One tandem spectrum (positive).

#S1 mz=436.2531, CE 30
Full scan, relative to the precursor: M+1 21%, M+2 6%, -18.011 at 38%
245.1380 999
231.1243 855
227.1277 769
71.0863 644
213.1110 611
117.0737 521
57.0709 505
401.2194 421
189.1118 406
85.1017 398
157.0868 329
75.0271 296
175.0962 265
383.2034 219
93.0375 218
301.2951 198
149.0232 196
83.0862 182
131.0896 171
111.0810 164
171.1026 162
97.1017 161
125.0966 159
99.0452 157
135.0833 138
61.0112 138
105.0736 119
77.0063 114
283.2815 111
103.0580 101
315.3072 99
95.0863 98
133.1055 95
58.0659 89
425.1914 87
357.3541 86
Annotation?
Losses from the precursor: H2O + NH3 to 401.2194. Ion formula C20H38NO9+; adduct and structure open. Confidence 0.98. RT = 12.5 min

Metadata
Species: Homo sapiens
Mass spectrometer: Agilent 6545 QTOF
Extract: 80% methanol
Material: breast cancer cells
Genotype: KDM2B knockdown (shKDM2B)
Strain: MDA-MB-231
Sample: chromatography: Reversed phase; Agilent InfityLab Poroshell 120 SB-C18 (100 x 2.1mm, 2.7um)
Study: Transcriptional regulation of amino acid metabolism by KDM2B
